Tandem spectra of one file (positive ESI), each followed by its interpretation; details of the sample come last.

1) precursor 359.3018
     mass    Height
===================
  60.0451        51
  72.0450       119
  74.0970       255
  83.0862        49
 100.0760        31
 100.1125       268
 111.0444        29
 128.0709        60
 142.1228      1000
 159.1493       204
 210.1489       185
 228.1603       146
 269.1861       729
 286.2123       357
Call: Small ions: 159.1493 C8H19N2O+, 142.1228 C8H16NO+, 128.0709 C6H10NO2+, 100.1125 C6H14N+, 74.0970 C4H12N+, 72.0450 C3H6NO+. It comes off at 2.6 min.

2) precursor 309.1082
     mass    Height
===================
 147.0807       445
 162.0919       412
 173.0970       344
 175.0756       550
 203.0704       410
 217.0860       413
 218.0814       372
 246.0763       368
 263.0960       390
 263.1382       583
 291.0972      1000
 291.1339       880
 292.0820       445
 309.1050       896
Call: Ion C14H17N2O6+, likely [M+H]+ of C14H16N2O6; structure open. This scan alone may not settle the call. Estimated probability 0.72. It comes off at 2.4 min.
Peak assignments: m/z 292.0820 C14H14NO6+; m/z 246.0763 C13H12NO4+; m/z 218.0814 C12H12NO3+; m/z 217.0860 C13H13O3+; m/z 203.0704 C12H11O3+; m/z 175.0756 C11H11O2+; m/z 173.0970 C12H13O+; m/z 162.0919 C10H12NO+; m/z 147.0807 C10H11O+

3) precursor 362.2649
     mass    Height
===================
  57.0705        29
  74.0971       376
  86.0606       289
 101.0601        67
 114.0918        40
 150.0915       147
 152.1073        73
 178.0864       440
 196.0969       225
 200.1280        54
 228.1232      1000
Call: Tentative composition C17H36N3O5+. This ion alone may not settle the call. Estimated probability 0.89. It comes off at 2.7 min.
Peak assignments: m/z 200.1280 C10H18NO3+; m/z 196.0969 C10H14NO3+; m/z 178.0864 C10H12NO2+; m/z 152.1073 C9H14NO+; m/z 150.0915 C9H12NO+; m/z 114.0918 C6H12NO+; m/z 101.0601 C5H9O2+; m/z 86.0606 C4H8NO+; m/z 74.0971 C4H12N+

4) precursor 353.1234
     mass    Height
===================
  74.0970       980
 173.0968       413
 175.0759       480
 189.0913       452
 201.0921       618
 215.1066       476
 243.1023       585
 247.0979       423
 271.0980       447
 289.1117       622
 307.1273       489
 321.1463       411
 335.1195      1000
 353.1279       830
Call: Ion C17H21O8+, likely [M+H]+ of C17H20O8; structure open. Estimated probability 0.84. It comes off at 2.5 min.
Peak assignments: m/z 353.1279 C17H21O8+ precursor; m/z 271.0980 C16H15O4+; m/z 247.0979 C14H15O4+; m/z 243.1023 C15H15O3+; m/z 215.1066 C14H15O2+; m/z 201.0921 C13H13O2+; m/z 189.0913 C12H13O2+; m/z 175.0759 C11H11O2+; m/z 173.0968 C12H13O+

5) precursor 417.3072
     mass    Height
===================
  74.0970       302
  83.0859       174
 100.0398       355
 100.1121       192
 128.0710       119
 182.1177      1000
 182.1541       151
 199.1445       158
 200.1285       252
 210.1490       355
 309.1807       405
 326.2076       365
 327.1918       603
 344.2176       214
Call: Small ions: 128.0710 C6H10NO2+, 100.1121 C6H14N+, 100.0398 C4H6NO2+, 83.0859 C6H11+, 74.0970 C4H12N+. It comes off at 2.7 min.

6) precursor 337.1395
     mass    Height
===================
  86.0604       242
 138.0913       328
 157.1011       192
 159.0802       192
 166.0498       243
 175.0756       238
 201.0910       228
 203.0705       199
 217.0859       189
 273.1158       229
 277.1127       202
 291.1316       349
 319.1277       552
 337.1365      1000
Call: Small ions: 86.0604 C4H8NO+. It comes off at 2.4 min.

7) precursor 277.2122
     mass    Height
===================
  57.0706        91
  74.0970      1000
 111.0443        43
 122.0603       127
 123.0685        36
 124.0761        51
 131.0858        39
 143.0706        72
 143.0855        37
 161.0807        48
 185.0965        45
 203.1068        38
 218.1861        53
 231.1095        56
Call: Tentative composition C13H29N2O4+. This ion alone may not settle the call. Estimated probability 0.72. It comes off at 2.7 min.
Peak assignments: m/z 161.0807 C7H13O4+; m/z 143.0706 C7H11O3+; m/z 124.0761 C7H10NO+; m/z 122.0603 C7H8NO+; m/z 111.0443 C6H7O2+; m/z 74.0970 C4H12N+; m/z 57.0706 C4H9+

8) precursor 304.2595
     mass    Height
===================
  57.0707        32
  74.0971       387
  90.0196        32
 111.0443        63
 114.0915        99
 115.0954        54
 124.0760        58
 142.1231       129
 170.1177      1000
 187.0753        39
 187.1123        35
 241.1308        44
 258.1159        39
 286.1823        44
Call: Formula candidates: C15H34N3O3+ (score 0.15, explains 43%). Small ions: 142.1231 C8H16NO+, 114.0915 C6H12NO+, 74.0971 C4H12N+. It comes off at 2.6 min.

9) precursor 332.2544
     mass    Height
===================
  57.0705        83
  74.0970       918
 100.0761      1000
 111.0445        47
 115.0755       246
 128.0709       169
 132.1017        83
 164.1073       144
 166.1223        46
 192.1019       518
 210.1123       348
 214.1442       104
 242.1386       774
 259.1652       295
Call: Small ions: 128.0709 C6H10NO2+, 115.0755 C6H11O2+, 100.0761 C5H10NO+, 74.0970 C4H12N+, 57.0705 C4H9+. It comes off at 2.7 min.

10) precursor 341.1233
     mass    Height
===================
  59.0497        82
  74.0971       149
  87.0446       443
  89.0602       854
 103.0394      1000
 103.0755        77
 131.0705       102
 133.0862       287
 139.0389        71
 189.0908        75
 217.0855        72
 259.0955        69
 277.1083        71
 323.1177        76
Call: Ion C16H21O8+, likely [M+H]+ of C16H20O8; structure open. Estimated probability 0.87. It comes off at 2.6 min.
Peak assignments: m/z 277.1083 C15H17O5+; m/z 189.0908 C12H13O2+; m/z 139.0389 C7H7O3+; m/z 133.0862 C6H13O3+; m/z 131.0705 C6H11O3+; m/z 103.0755 C5H11O2+; m/z 103.0394 C4H7O3+; m/z 89.0602 C4H9O2+; m/z 87.0446 C4H7O2+; m/z 59.0497 C3H7O+

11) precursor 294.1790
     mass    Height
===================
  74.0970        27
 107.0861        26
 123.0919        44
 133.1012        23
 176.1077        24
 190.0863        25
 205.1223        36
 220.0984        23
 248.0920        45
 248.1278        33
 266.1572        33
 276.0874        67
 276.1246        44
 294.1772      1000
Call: Small ions: 123.0919 C7H11N2+, 107.0861 C8H11+, 74.0970 C4H12N+. It comes off at 2.4 min.

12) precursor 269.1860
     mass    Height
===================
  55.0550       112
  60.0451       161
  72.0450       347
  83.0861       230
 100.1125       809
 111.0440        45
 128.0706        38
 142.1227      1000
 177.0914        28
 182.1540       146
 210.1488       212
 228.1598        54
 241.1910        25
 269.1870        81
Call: Tentative composition C14H25N2O3+. Estimated probability 0.75. It comes off at 2.6 min.
Peak assignments: m/z 269.1870 C14H25N2O3+ precursor; m/z 228.1598 C12H22NO3+; m/z 210.1488 C12H20NO2+; m/z 182.1540 C11H20NO+; m/z 142.1227 C8H16NO+; m/z 111.0440 C6H7O2+; m/z 100.1125 C6H14N+; m/z 83.0861 C6H11+; m/z 72.0450 C3H6NO+; m/z 60.0451 C2H6NO+; m/z 55.0550 C4H7+

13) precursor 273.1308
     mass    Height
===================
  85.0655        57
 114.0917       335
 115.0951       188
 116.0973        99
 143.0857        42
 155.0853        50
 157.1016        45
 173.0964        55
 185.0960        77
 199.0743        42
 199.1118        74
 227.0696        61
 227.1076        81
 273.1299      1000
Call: Small ions: 173.0964 C12H13O+, 157.1016 C12H13+, 143.0857 C11H11+, 114.0917 C6H12NO+, 85.0655 C5H9O+. It comes off at 2.7 min.

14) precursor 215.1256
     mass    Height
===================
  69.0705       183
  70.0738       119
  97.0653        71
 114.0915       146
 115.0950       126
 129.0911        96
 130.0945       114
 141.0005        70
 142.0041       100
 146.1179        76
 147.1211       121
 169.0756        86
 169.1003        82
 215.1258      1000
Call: Tentative composition C9H20NaO4+. This ion alone may not settle the call. It comes off at 2.5 min.

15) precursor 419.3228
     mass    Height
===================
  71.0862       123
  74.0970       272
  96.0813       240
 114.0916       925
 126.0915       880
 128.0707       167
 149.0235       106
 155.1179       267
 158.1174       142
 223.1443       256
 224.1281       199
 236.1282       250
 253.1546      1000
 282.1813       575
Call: Small ions: 149.0235 C8H5O3+, 128.0707 C6H10NO2+, 126.0915 C7H12NO+, 114.0916 C6H12NO+, 96.0813 C6H10N+, 74.0970 C4H12N+, 71.0862 C5H11+. It comes off at 2.7 min.

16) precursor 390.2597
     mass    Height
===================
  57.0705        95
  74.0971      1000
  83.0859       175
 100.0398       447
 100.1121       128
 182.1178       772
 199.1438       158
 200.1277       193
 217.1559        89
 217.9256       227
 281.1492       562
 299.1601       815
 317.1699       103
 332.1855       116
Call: Tentative composition C18H36N3O6+. This ion alone may not settle the call. Estimated probability 0.81. It comes off at 2.7 min.
Peak assignments: m/z 217.1559 C10H21N2O3+; m/z 199.1438 C10H19N2O2+; m/z 182.1178 C10H16NO2+; m/z 100.1121 C6H14N+; m/z 100.0398 C4H6NO2+; m/z 83.0859 C6H11+; m/z 74.0971 C4H12N+; m/z 57.0705 C4H9+

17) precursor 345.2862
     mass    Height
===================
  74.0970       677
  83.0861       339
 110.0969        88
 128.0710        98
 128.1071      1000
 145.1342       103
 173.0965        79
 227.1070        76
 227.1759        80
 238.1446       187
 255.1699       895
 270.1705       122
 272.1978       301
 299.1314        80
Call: Small ions: 145.1342 C7H17N2O+, 128.1071 C7H14NO+, 128.0710 C6H10NO2+, 110.0969 C7H12N+, 83.0861 C6H11+, 74.0970 C4H12N+. It comes off at 2.4 min.

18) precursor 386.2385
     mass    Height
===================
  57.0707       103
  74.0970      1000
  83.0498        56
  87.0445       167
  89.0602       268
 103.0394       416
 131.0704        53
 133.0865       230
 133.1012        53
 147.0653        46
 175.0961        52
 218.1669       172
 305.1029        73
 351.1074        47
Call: Tentative composition C16H36NO9+. Estimated probability 0.84. It comes off at 2.6 min.
Peak assignments: m/z 218.1669 C15H22O+•; m/z 175.0961 C8H15O4+; m/z 147.0653 C6H11O4+; m/z 133.1012 C10H13+; m/z 133.0865 C6H13O3+; m/z 131.0704 C6H11O3+; m/z 103.0394 C4H7O3+; m/z 89.0602 C4H9O2+; m/z 87.0445 C4H7O2+; m/z 83.0498 C5H7O+; m/z 57.0707 C4H9+

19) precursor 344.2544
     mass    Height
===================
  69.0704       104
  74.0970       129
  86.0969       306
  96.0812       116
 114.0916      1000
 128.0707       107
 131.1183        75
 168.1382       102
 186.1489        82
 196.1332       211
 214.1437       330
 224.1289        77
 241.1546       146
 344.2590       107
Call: Ion C17H34N3O4+, likely [M+H]+ of C17H33N3O4; structure open. Estimated probability 0.71. It comes off at 2.7 min.
Peak assignments: m/z 344.2590 C17H34N3O4+ precursor; m/z 241.1546 C12H21N2O3+; m/z 214.1437 C11H20NO3+; m/z 196.1332 C11H18NO2+; m/z 186.1489 C10H20NO2+; m/z 168.1382 C10H18NO+; m/z 131.1183 C6H15N2O+; m/z 128.0707 C6H10NO2+; m/z 114.0916 C6H12NO+; m/z 96.0812 C6H10N+; m/z 86.0969 C5H12N+; m/z 74.0970 C4H12N+; m/z 69.0704 C5H9+

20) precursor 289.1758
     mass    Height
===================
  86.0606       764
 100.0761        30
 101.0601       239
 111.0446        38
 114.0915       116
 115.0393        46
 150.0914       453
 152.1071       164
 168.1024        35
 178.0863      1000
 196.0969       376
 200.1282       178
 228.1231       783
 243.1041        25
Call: Tentative composition C13H25N2O5+. Estimated probability 0.72. It comes off at 2.7 min.
Peak assignments: m/z 228.1231 C11H18NO4+; m/z 200.1282 C10H18NO3+; m/z 196.0969 C10H14NO3+; m/z 178.0863 C10H12NO2+; m/z 152.1071 C9H14NO+; m/z 150.0914 C9H12NO+; m/z 115.0393 C5H7O3+; m/z 114.0915 C6H12NO+; m/z 101.0601 C5H9O2+; m/z 86.0606 C4H8NO+

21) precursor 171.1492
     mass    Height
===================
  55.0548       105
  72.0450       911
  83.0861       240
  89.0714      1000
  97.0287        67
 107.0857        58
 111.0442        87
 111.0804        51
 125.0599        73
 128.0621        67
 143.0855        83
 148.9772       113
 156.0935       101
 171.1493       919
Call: Tentatively 3-Cyclohexyl-1,1-dimethylurea, CN(C)C(=O)NC1CCCCC1 (C9H18N2O, [M+H]+). Estimated probability 0.63. It comes off at 2.7 min.
Candidates for C9H18N2O [M+H]+, with the chance of each: 3-Cyclohexyl-1,1-dimethylurea, CN(C)C(=O)NC1CCCCC1 63%; none of these 37%
Peak assignments: m/z 171.1493 C9H19N2O+ precursor; m/z 111.0804 C7H11O+; m/z 107.0857 C8H11+; m/z 89.0714 C3H9N2O+; m/z 83.0861 C6H11+; m/z 72.0450 C3H6NO+; m/z 55.0548 C4H7+

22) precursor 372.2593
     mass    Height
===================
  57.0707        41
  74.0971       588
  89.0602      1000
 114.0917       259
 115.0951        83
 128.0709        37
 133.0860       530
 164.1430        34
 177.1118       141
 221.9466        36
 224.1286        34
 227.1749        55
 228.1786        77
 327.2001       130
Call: Tentative composition C16H38NO8+. Estimated probability 0.64. It comes off at 2.5 min.
Peak assignments: m/z 177.1118 C8H17O4+; m/z 133.0860 C6H13O3+; m/z 89.0602 C4H9O2+; m/z 57.0707 C4H9+

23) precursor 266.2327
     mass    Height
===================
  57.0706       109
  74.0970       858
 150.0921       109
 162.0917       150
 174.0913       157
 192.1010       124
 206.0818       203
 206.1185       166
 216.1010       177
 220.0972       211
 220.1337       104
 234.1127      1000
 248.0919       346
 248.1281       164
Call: Tentative composition C13H32NO4+. The call may need more than this one scan. Much of the strong signal is not assigned to this ion. It comes off at 2.6 min.

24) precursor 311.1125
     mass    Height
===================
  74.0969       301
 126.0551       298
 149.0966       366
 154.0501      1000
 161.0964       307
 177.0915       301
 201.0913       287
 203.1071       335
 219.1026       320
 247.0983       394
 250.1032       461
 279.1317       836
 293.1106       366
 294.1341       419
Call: Ion C15H19O7+, likely [M+H]+ of C15H18O7; structure open. Estimated probability 0.80. It comes off at 2.7 min.
Peak assignments: m/z 219.1026 C13H15O3+; m/z 203.1071 C13H15O2+; m/z 201.0913 C13H13O2+; m/z 177.0915 C11H13O2+; m/z 161.0964 C11H13O+; m/z 149.0966 C10H13O+

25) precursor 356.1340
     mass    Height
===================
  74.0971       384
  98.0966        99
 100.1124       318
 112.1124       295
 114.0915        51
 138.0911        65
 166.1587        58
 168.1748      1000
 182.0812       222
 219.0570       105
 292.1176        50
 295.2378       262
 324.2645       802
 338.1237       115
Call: Tentative composition C16H22NO8+. It comes off at 2.5 min.

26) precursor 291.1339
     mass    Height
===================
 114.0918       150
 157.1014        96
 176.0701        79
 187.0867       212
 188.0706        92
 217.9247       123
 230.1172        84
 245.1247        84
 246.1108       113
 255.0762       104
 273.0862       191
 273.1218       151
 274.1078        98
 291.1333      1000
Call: Tentative composition C15H19N2O4+. Estimated probability 0.65. It comes off at 2.6 min.
Peak assignments: m/z 291.1333 C15H19N2O4+ precursor; m/z 274.1078 C15H16NO4+; m/z 188.0706 C11H10NO2+; m/z 187.0867 C11H11N2O+; m/z 157.1014 C12H13+; m/z 114.0918 C6H12NO+

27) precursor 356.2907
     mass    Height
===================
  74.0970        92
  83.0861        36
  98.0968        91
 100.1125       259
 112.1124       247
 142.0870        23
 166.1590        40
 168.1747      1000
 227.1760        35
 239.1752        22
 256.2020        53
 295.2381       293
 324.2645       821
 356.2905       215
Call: Ion C19H38N3O3+, likely [M+H]+ of C19H37N3O3; structure open. Estimated probability 0.87. It comes off at 2.6 min.
Peak assignments: m/z 356.2905 C19H38N3O3+ precursor; m/z 295.2381 C17H31N2O2+; m/z 256.2020 C13H26N3O2+; m/z 168.1747 C11H22N+; m/z 112.1124 C7H14N+; m/z 100.1125 C6H14N+; m/z 98.0968 C6H12N+; m/z 74.0970 C4H12N+

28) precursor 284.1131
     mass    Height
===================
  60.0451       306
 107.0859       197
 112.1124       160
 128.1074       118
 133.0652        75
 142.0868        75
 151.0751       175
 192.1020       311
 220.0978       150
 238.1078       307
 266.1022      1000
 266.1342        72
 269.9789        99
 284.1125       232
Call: Ion C13H18NO6+, likely [M+H]+ of C13H17NO6; structure open. Estimated probability 0.94. It comes off at 2.5 min.
Peak assignments: m/z 284.1125 C13H18NO6+ precursor; m/z 238.1078 C12H16NO4+; m/z 220.0978 C12H14NO3+; m/z 192.1020 C11H14NO2+; m/z 151.0751 C9H11O2+; m/z 142.0868 C7H12NO2+; m/z 133.0652 C9H9O+; m/z 128.1074 C7H14NO+; m/z 112.1124 C7H14N+; m/z 107.0859 C8H11+; m/z 60.0451 C2H6NO+

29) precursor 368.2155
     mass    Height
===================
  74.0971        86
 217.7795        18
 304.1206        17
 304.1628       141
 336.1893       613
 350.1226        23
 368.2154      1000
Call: Tentative composition C16H31N3NaO5+. This ion alone may not settle the call. It comes off at 2.7 min.

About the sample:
Source given for the study: environmental samples
Instrument: Q Exactive HF
Preparation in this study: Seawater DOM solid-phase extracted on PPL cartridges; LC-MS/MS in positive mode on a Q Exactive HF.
Extract: PPL solid-phase extraction
Setting: incubation experiment E2
Material: seawater dissolved organic matter
Method: LC-MS/MS positive mode, Q Exactive HF
Title: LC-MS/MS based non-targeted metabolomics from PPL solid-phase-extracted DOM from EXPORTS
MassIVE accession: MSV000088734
